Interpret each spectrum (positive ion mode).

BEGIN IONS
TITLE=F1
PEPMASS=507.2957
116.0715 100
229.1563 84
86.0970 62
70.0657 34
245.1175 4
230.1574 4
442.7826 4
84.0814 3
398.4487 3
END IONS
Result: Tentative formulas, best first: C23H43N2O10+ 0.21. By mass alone: 116.0715 C5H10NO2+, 86.0970 C5H12N+, 70.0657 C4H8N+. Retention time: 3.3 min.

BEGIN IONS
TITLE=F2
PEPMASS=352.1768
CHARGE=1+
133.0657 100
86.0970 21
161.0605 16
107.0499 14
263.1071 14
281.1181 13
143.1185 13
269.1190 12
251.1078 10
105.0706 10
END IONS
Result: Tentative composition C18H26NO6+. Retention time: 3.7 min.
Peaks:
- 105.0706 = C8H9+
- 107.0499 = C7H7O+
- 133.0657 = C9H9O+
- 161.0605 = C10H9O2+
- 251.1078 = C17H15O2+
- 263.1071 = C18H15O2+ (H11NO4 lost)
- 269.1190 = C17H17O3+ (CH9NO3 lost)
- 281.1181 = C18H17O3+ (H9NO3 lost)

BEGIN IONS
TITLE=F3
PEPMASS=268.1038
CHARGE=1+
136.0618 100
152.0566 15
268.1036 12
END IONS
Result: [M+H]+ of C10H13N5O4, probably Adenosine, Nc1ncnc2c1ncn2C1OC(CO)C(O)C1O. Retention time: 1.1 min.
Possible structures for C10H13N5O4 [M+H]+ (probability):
- Adenosine, Nc1ncnc2c1ncn2C1OC(CO)C(O)C1O: 0.85
- not listed: 0.15
Peaks:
- 152.0566 = C5H6N5O+
- 268.1036 = precursor

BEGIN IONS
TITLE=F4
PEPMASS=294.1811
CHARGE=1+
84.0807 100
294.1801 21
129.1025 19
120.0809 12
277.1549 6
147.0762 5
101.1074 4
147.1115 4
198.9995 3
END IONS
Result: [M+H]+ of C15H23N3O3; a weak lead is Lysylphenylalanine, NCCCCC(N)C(=O)NC(Cc1ccccc1)C(=O)O or something close to it. Likely class: Carboxylic acids and derivatives. Retention time: 1.5 min.
Possible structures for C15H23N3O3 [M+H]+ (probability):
- Lysylphenylalanine, NCCCCC(N)C(=O)NC(Cc1ccccc1)C(=O)O: 0.58
- phenylalanyllysine, NCCCCC(NC(=O)C(N)Cc1ccccc1)C(=O)O: 0.06
- not listed: 0.36
Peaks:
- 84.0807 = C5H10N+
- 101.1074 = C5H13N2+
- 120.0809 = C8H10N+
- 129.1025 = C6H13N2O+
- 277.1549 = C15H21N2O3+ (NH3 lost)
- 294.1801 = precursor

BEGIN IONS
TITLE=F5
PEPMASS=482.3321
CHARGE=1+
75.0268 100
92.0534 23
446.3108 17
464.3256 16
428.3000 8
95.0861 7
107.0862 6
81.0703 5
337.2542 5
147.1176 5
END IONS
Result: [M+H]+ of C27H47NO4S; a weak lead is CSCCNC(=O)CCC(C)C1CCC2C3C(O)C(O)C4CC(O)CCC4(C)C3CCC12C or something close to it. Likely class: Steroids and steroid derivatives. This scan alone may not settle the call. Retention time: 6.0 min.
Possible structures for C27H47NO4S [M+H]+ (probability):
- CSCCNC(=O)CCC(C)C1CCC2C3C(O)C(O)C4CC(O)CCC4(C)C3CCC12C: 0.37
- CSCCNC(=O)CCC(C)C1CCC2C3C(O)CC4CC(O)CCC4(C)C3CC(O)C12C: 0.21
- not listed: 0.42
Peaks:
- 75.0268 = C3H7S+
- 81.0703 = C6H9+
- 92.0534 = C3H10NS+
- 95.0861 = C7H11+
- 107.0862 = C8H11+
- 147.1176 = C11H15+
- 337.2542 = C24H33O+
- 428.3000 = C27H42NOS+ (3 H2O lost)
- 446.3108 = C27H44NO2S+ (2 H2O lost)

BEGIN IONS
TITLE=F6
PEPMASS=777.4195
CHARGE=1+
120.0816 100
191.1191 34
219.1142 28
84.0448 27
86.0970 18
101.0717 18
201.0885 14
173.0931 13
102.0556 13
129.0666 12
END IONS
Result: C36H57N8O11+; most likely C36H56N8O11 as [M+H]+. No structure assigned. Retention time: 4.3 min.
Peaks:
- 84.0448 = C4H6NO+
- 86.0970 = C5H12N+
- 101.0717 = C4H9N2O+
- 102.0556 = C4H8NO2+
- 120.0816 = C8H10N+
- 129.0666 = C5H9N2O2+
- 173.0931 = C7H13N2O3+
- 191.1191 = C11H15N2O+
- 219.1142 = C12H15N2O2+

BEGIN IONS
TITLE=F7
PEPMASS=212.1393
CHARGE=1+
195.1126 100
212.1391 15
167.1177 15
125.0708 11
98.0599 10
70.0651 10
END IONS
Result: Ion formula C10H18N3O2+; adduct and structure open. This scan alone may not settle the call. Retention time: 1.1 min.

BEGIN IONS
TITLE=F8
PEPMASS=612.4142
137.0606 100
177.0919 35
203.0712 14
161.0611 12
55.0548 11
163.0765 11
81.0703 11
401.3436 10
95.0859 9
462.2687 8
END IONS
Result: C33H58NO9+; most likely C33H54O9 as [M+NH4]+. No structure assigned. Retention time: 8.0 min.
Peaks:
- 55.0548 = C4H7+
- 81.0703 = C6H9+
- 95.0859 = C7H11+
- 137.0606 = C8H9O2+
- 161.0611 = C10H9O2+
- 163.0765 = C10H11O2+
- 177.0919 = C11H13O2+
- 203.0712 = C12H11O3+
- 401.3436 = C27H45O2+

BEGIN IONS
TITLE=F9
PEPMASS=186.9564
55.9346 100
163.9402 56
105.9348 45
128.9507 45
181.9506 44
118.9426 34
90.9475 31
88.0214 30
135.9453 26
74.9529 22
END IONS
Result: Likely inorganic or metal-containing ion. Retention time: 2.0 min.

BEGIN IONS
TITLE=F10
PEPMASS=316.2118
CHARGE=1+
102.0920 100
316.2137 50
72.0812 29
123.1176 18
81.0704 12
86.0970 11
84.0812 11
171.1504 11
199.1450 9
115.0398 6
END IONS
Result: Tentative composition C16H30NO5+. This scan alone may not settle the call. Retention time: 3.7 min.
Peaks:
- 72.0812 = C4H10N+
- 81.0704 = C6H9+
- 84.0812 = C5H10N+
- 86.0970 = C5H12N+
- 102.0920 = C5H12NO+
- 115.0398 = C5H7O3+
- 123.1176 = C9H15+
- 316.2137 = precursor

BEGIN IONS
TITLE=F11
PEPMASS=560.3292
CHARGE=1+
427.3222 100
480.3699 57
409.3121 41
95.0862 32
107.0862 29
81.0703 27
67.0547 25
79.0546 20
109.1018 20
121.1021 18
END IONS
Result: Tentative formulas, best first: C28H52NO6P2+ 0.21. Losses from the precursor: SO3 to 480.3699. By mass alone: 121.1021 C9H13+, 109.1018 C8H13+, 107.0862 C8H11+, 95.0862 C7H11+, 81.0703 C6H9+, 79.0546 C6H7+, 67.0547 C5H7+. Retention time: 6.6 min.

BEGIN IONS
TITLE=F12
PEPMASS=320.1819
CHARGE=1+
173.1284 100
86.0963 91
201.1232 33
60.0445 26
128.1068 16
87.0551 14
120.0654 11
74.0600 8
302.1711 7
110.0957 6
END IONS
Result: By mass alone: 120.0654 C4H10NO3+, 87.0551 C3H7N2O+, 86.0963 C5H12N+, 74.0600 C3H8NO+, 60.0445 C2H6NO+. Retention time: 2.0 min.

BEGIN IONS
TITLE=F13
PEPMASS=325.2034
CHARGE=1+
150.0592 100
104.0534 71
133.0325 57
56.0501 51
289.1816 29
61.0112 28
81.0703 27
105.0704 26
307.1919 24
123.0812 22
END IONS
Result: Losses from the precursor: H2O to 307.1919, 2 H2O to 289.1816. By mass alone: 105.0704 C8H9+, 81.0703 C6H9+, 56.0501 C3H6N+. Retention time: 4.6 min.

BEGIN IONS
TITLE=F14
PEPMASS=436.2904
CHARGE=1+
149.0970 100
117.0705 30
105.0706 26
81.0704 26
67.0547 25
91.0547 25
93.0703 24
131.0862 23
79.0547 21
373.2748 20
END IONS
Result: Tentative formulas, best first: C25H42NO3S+ 0.88. Top candidate: [M+H]+ of C25H41NO3S. Under C25H42NO3S+: fragments: 373.2748 C24H37O3+, 149.0970 C10H13O+, 131.0862 C10H11+, 117.0705 C9H9+, 105.0706 C8H9+, 93.0703 C7H9+, 91.0547 C7H7+, 81.0704 C6H9+, 79.0547 C6H7+, 67.0547 C5H7+. Retention time: 7.5 min.

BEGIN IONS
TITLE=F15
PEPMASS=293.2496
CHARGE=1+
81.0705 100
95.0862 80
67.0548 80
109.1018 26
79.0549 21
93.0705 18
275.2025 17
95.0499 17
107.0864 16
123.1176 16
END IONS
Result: Tentatively the lipid FA 18:3 methyl ester (C19H32O2, [M+H]+). Retention time: 7.4 min.
Peaks:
- 67.0548 = C5H7+
- 79.0549 = C6H7+
- 81.0705 = C6H9+
- 93.0705 = C7H9+
- 95.0499 = C6H7O+
- 95.0862 = C7H11+
- 107.0864 = C8H11+
- 109.1018 = C8H13+
- 123.1176 = C9H15+

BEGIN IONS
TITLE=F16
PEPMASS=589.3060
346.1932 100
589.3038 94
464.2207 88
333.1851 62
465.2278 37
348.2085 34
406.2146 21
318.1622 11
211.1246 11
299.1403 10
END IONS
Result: C33H41N4O6+; most likely C33H40N4O6 as [M+H]+. No structure assigned. Likely class: Tetrapyrroles and derivatives. Retention time: 6.1 min.
Possible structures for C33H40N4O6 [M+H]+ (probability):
- CC=C1C(=CC2=NC(=Cc3[nH]c(CC4NC(=O)C(CC)=C4C)c(C)c3CCC(=O)O)C(CCC(=O)O)=C2C)NC(=O)C1C (in silico): 0.10
- not listed: 0.90
Peaks:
- 211.1246 = C14H15N2+
- 299.1403 = C17H19N2O3+
- 318.1622 = C20H20N3O+
- 346.1932 = C22H24N3O+
- 348.2085 = C22H26N3O+
- 406.2146 = C24H28N3O3+
- 464.2207 = C26H30N3O5+
- 465.2278 = C28H33O6+
- 589.3038 = precursor

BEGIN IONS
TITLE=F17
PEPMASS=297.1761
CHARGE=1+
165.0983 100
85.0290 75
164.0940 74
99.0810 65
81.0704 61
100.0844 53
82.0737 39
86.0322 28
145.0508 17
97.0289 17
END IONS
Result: Ion formula C12H26NO7+; adduct and structure open. The selected precursor is its M+1 isotope peak. Retention time: 3.3 min.

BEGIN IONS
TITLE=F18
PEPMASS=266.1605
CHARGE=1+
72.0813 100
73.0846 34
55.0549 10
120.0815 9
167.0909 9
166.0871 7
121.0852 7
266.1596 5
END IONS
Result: [M+H]+ of C14H20N2O3; a weak lead is Phenylalanylvaline, CC(C)C(NC(=O)C(N)Cc1ccccc1)C(=O)O or something close to it. The selected precursor is its M+1 isotope peak. Retention time: 3.6 min.

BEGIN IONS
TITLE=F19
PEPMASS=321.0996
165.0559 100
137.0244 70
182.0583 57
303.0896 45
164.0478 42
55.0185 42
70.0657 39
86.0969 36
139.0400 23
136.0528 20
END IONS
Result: Tentative formulas, best first: C13H19N2NaO4P+ 0.24. Losses from the precursor: H2O to 303.0896. By mass alone: 139.0400 C7H7O3+, 86.0969 C5H12N+, 70.0657 C4H8N+, 55.0185 C3H3O+. Retention time: 3.7 min.

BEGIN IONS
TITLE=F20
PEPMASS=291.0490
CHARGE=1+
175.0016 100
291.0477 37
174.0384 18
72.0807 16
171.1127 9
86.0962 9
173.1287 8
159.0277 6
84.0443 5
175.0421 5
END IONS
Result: By mass alone: 86.0962 C5H12N+, 84.0443 C4H6NO+, 72.0807 C4H10N+. Retention time: 1.2 min.

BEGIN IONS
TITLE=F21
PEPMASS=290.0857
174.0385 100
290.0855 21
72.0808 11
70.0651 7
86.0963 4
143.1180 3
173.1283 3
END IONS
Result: [M+Na]+ of C10H13N5O4; a weak lead is 2'-Deoxyguanosine, N=c1nc(O)c2ncn(C3CC(O)C(CO)O3)c2[nH]1 or something close to it. Retention time: 1.2 min.
Possible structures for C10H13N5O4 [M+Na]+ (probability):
- 2'-Deoxyguanosine, N=c1nc(O)c2ncn(C3CC(O)C(CO)O3)c2[nH]1: 0.38
- Nc1nc(=O)c2ncn(C3OC(CO)CC3O)c2[nH]1: 0.04
- not listed: 0.58
Peaks:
- 70.0651 = C4H8N+
- 72.0808 = C4H10N+
- 174.0385 = C4H6N4O4+•
- 290.0855 = precursor

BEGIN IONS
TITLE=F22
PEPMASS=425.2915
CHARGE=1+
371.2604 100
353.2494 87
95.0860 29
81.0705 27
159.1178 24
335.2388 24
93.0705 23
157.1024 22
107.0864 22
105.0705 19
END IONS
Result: Tentative composition C24H41O6+. Retention time: 5.5 min.
Possible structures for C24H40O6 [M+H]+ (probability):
- CC(CCC(=O)O)C1CCC2C3C(O)C(O)C4CC(O)CCC4(C)C3CC(O)C12C: 0.11
- 2b-Hydroxycholate, CC(CCC(=O)O)C1CCC2C3C(O)CC4CC(O)C(O)CC4(C)C3CC(O)C12C: 0.03
- 1beta-Hydroxycholic acid, CC(CCC(=O)O)C1CCC2C3C(O)CC4CC(O)CC(O)C4(C)C3CC(O)C12C: 0.03
- not listed: 0.83
Peaks:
- 81.0705 = C6H9+
- 93.0705 = C7H9+
- 95.0860 = C7H11+
- 105.0705 = C8H9+
- 107.0864 = C8H11+
- 157.1024 = C12H13+
- 159.1178 = C12H15+
- 335.2388 = C24H31O+ (H10O5 lost)
- 353.2494 = C24H33O2+ (H8O4 lost)
- 371.2604 = C24H35O3+ (3 H2O lost)

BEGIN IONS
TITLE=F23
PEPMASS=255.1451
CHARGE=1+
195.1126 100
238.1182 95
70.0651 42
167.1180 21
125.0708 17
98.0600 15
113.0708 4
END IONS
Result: C11H19N4O3+; most likely C11H18N4O3 as [M+H]+. No structure assigned. Retention time: 1.7 min.

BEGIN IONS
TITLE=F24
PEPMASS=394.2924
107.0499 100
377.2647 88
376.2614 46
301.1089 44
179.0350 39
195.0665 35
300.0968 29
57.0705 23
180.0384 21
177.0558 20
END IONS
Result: Tentative composition C21H37N4O3+. The selected precursor is its M+1 isotope peak. Retention time: 6.6 min.

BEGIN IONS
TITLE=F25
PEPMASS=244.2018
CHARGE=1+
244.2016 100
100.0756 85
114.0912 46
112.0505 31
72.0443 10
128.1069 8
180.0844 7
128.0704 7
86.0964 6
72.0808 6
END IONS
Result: By mass alone: 86.0964 C5H12N+, 72.0808 C4H10N+, 72.0443 C3H6NO+. Retention time: 1.3 min.

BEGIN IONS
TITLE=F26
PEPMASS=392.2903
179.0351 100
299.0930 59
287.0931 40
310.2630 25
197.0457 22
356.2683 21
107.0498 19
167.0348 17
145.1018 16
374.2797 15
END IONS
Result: Ion formula C24H39O4+; adduct and structure open. The selected precursor is its M+1 isotope peak. Retention time: 6.6 min.

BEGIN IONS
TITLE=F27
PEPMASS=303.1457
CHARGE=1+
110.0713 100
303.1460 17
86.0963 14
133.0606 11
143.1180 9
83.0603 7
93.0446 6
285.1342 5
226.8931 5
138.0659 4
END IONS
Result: [M+H]+ of C15H18N4O3; a weak lead is Histidinyl-Phenylalanine, NC(Cc1cnc[nH]1)C(=O)NC(Cc1ccccc1)C(=O)O or something close to it. Likely class: Carboxylic acids and derivatives. Retention time: 1.4 min.
Possible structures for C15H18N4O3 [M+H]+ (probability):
- Histidinyl-Phenylalanine, NC(Cc1cnc[nH]1)C(=O)NC(Cc1ccccc1)C(=O)O: 0.34
- Phe-his, NC(Cc1ccccc1)C(=O)NC(Cc1cnc[nH]1)C(=O)O: 0.05
- not listed: 0.61
Peaks:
- 83.0603 = C4H7N2+
- 86.0963 = C5H12N+
- 93.0446 = C5H5N2+
- 110.0713 = C5H8N3+
- 133.0606 = C4H9N2O3+
- 143.1180 = C7H15N2O+
- 303.1460 = precursor

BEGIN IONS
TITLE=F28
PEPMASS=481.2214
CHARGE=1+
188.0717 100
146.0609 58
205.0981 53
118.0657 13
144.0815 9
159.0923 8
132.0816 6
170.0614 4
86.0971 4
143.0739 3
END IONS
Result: Tentative formulas, best first: C23H33N2O9+ 0.30. By mass alone: 159.0923 C10H11N2+, 144.0815 C10H10N+, 132.0816 C9H10N+, 118.0657 C8H8N+. Retention time: 3.1 min.

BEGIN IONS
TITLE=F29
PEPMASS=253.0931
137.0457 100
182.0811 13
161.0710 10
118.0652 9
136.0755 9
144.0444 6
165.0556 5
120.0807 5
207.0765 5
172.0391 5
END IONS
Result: Tentative composition C10H13N4O4+. This scan alone may not settle the call. Retention time: 1.2 min.
Possible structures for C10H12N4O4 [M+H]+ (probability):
- Deoxyinosine, O=c1[nH]cnc2c1ncn2C1CC(O)C(CO)O1: 0.16
- not listed: 0.84
Peaks:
- 118.0652 = C8H8N+
- 120.0807 = C8H10N+
- 137.0457 = C5H5N4O+
- 144.0444 = C9H6NO+
- 161.0710 = C9H9N2O+ (CH4N2O3 lost)
- 182.0811 = C7H10N4O2+•

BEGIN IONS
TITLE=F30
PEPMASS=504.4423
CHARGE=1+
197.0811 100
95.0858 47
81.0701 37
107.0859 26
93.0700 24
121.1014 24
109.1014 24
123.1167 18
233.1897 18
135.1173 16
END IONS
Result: By mass alone: 135.1173 C10H15+, 123.1167 C9H15+, 121.1014 C9H13+, 109.1014 C8H13+, 107.0859 C8H11+, 95.0858 C7H11+, 93.0700 C7H9+, 81.0701 C6H9+. Retention time: 8.5 min.

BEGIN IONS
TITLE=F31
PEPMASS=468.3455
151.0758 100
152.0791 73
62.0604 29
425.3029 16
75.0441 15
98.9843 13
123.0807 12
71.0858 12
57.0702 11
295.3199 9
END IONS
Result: Tentative composition C23H51NO6P+. This scan alone may not settle the call. Retention time: 8.5 min.
Peaks:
- 57.0702 = C4H9+
- 62.0604 = C2H8NO+
- 71.0858 = C5H11+
- 75.0441 = C3H7O2+
- 98.9843 = H4O4P+
- 123.0807 = C8H11O+
- 151.0758 = C9H11O2+
- 425.3029 = C21H46O6P+ (C2H5N lost)

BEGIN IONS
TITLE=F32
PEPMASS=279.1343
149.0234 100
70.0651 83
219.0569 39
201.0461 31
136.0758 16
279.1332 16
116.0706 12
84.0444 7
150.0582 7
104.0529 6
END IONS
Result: C14H19N2O4+; most likely C14H18N2O4 as [M+H]+. No structure assigned. Retention time: 1.6 min.
Possible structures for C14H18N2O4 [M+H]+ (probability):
- tyrosyl-proline, NC(Cc1ccc(O)cc1)C(=O)N1CCCC1C(=O)O: 0.26
- not listed: 0.74
Peaks:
- 70.0651 = C4H8N+
- 84.0444 = C4H6NO+
- 116.0706 = C5H10NO2+
- 136.0758 = C8H10NO+
- 149.0234 = C8H5O3+
- 279.1332 = precursor

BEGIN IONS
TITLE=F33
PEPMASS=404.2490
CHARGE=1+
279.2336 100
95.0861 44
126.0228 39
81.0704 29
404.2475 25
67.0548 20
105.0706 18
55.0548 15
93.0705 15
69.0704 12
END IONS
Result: Tentatively the lipid FA 18:2;O amide of taurine (C20H37NO5S, [M+H]+). Retention time: 8.0 min.
Peaks:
- 55.0548 = C4H7+
- 67.0548 = C5H7+
- 69.0704 = C5H9+
- 81.0704 = C6H9+
- 93.0705 = C7H9+
- 95.0861 = C7H11+
- 105.0706 = C8H9+
- 126.0228 = C2H8NO3S+
- 279.2336 = C18H31O2+
- 404.2475 = precursor

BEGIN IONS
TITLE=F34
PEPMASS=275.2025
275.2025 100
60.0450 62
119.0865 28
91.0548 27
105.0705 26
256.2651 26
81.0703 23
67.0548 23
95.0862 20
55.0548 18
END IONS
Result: Ion formula C18H27O2+; adduct and structure open. Retention time: 6.4 min.
Peaks:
- 55.0548 = C4H7+
- 67.0548 = C5H7+
- 81.0703 = C6H9+
- 91.0548 = C7H7+
- 95.0862 = C7H11+
- 105.0705 = C8H9+
- 119.0865 = C9H11+
- 275.2025 = precursor

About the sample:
Organism or sample type: Mus musculus
MS platform: Q Exactive
Study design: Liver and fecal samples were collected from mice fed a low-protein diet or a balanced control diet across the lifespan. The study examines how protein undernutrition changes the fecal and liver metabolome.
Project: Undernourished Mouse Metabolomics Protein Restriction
